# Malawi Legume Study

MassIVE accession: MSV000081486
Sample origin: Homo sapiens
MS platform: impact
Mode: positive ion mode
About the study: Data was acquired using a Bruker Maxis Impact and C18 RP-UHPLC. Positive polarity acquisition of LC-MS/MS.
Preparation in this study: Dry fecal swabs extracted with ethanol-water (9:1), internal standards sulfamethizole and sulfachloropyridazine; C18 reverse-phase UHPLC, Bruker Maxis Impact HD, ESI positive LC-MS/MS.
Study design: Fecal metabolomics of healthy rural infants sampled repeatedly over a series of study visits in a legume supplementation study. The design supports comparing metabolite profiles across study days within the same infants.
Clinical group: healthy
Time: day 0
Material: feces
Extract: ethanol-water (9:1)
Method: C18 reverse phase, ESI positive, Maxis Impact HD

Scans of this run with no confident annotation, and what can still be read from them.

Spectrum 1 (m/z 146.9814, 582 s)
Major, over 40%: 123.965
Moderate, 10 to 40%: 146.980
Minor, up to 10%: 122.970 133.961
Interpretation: Likely inorganic or metal-containing ion. Confidence 0.80.

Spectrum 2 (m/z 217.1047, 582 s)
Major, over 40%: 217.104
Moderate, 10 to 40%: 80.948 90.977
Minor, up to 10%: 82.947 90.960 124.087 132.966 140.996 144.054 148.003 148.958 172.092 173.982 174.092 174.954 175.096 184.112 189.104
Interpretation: Likely inorganic or metal-containing ion. This scan alone may not settle the call. Confidence 0.70.

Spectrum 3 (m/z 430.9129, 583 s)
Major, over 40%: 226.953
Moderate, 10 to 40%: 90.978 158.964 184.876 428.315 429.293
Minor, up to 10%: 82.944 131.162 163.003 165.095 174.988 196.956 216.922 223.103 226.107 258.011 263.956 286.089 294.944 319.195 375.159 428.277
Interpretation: Likely inorganic or metal-containing ion. This scan alone may not settle the call. Confidence 0.76.

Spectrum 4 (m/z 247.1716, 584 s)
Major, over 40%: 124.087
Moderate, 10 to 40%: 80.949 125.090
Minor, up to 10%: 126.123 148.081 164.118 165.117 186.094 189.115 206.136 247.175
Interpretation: Ion formula probably C16H23O2+. This scan alone may not settle the call. Much of the strong signal is not assigned to this ion.

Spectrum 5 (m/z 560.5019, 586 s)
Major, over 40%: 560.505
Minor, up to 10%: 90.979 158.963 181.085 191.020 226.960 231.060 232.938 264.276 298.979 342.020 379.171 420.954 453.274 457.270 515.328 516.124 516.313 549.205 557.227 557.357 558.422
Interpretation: Ion formula probably C36H66NO3+. This scan alone may not settle the call.

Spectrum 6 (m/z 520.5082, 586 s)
Major, over 40%: 264.268 [C18H34N+]
Moderate, 10 to 40%: 216.919 265.273 282.279 [C18H36NO+] 502.499 [C34H64NO+ loss of H2O] 517.346 520.508 [C34H66NO2+ (precursor)]
Minor, up to 10%: 87.978 101.072 124.089 149.025 176.975 218.921 246.756 252.269 [C17H34N+] 263.131 295.902 366.936 385.058 404.949 432.010 518.348
Interpretation: Probably Cer 34:1;O2, C34H67NO3, as [M+H-H2O]+. Confidence 0.89.

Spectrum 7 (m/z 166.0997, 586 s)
Major, over 40%: 124.087 [C6H10N3+ loss of C2H2O] 166.098 [C8H12N3O+ (precursor)]
Moderate, 10 to 40%: 148.088 [C8H10N3+ loss of H2O]
Minor, up to 10%: 84.044 [C4H6NO+ loss of C4H6N2] 125.080 149.077
Interpretation: C8H12N3O+; most likely C8H11N3O as [M+H]+. No structure assigned. Confidence 0.83.
Chance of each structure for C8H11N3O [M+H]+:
  6% N-(2,4-diaminophenyl)acetamide, CC(=O)Nc1ccc(N)cc1N
  5% CC(=O)Nc1ccc(C)c(N)n1 (in silico)
  4% CC(=O)Nc1nc(N)ccc1C (in silico)
  4% CC(=O)Nc1cc(C)cc(N)n1 (in silico)
  81% not listed

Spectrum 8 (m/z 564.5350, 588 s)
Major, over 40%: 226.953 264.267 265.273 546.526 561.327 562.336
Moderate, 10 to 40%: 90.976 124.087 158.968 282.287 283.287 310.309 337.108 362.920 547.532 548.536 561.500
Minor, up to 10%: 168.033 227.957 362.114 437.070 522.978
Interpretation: The ion is C36H70NO3+. This scan alone may not settle the call. Much of the strong signal is not assigned to this ion.

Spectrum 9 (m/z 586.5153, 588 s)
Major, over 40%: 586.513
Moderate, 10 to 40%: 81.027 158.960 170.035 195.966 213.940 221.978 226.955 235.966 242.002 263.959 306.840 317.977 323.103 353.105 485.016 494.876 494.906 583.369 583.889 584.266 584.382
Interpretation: Ion formula probably C36H69NNaO3+. Another ion of the same compound would help confirm this. Much of the strong signal is not assigned to this ion.

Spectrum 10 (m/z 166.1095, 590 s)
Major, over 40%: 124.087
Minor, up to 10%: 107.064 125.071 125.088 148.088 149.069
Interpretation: No annotation.

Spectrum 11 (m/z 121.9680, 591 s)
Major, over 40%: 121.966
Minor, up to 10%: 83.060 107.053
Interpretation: Likely inorganic or metal-containing ion. This scan alone may not settle the call. Confidence 0.74.

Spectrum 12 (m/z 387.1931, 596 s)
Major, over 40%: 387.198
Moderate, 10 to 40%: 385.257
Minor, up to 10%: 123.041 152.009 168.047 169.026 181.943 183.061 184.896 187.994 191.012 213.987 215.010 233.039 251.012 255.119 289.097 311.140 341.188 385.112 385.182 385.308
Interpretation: Not annotated.

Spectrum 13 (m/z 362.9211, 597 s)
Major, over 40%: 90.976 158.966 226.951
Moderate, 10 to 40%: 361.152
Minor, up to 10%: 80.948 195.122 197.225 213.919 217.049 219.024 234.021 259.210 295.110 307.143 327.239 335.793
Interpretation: Likely inorganic or metal-containing ion. Confidence 0.80.

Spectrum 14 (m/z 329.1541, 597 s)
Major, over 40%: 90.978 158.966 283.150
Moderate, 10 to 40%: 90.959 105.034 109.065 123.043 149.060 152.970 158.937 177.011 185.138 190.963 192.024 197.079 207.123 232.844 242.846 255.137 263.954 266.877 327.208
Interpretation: Unknown.

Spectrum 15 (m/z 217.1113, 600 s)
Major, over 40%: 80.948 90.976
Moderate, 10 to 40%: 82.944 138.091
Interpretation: Likely inorganic or metal-containing ion. This scan alone may not settle the call. Confidence 0.59.

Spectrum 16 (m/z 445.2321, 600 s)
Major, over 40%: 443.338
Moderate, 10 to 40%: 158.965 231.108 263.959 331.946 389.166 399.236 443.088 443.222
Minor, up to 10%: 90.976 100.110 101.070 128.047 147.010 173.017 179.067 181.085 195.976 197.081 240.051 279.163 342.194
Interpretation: Precursor loses C4H8 to 389.166. Small ions: 101.070 C4H9N2O+.

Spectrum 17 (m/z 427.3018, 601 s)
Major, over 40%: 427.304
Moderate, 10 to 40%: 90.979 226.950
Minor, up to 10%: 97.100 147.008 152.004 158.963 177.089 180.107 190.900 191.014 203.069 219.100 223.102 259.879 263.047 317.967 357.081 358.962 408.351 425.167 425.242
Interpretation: Small ions: 97.100 C7H13+.

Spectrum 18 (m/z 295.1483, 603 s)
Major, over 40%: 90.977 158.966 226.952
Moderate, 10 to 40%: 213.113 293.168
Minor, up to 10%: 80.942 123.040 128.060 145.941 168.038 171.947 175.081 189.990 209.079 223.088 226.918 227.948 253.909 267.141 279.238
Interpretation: Likely inorganic or metal-containing ion. Confidence 0.80.

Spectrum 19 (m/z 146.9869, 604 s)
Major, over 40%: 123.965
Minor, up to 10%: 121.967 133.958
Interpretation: Likely inorganic or metal-containing ion. Confidence 0.80.

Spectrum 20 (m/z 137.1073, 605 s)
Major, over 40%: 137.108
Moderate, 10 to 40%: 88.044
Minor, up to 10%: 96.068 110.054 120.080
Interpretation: Ion formula probably C8H13N2+.

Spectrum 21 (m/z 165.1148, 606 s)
Major, over 40%: 124.088 [C6H10N3+ loss of C2H3N]
Moderate, 10 to 40%: 125.079 165.116
Minor, up to 10%: 78.067 83.061 [C4H7N2+ loss of C4H6N2] 123.093 [C7H11N2+ loss of CH2N2] 126.074 148.089
Interpretation: Ion formula probably C8H13N4+. This scan alone may not settle the call. Confidence 0.89.

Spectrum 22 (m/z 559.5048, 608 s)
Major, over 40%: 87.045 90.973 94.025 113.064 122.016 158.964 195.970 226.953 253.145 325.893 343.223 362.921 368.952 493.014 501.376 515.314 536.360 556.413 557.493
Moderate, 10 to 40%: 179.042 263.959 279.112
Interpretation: Ion formula probably C35H68NaO3+. Another ion of the same compound would help confirm this.
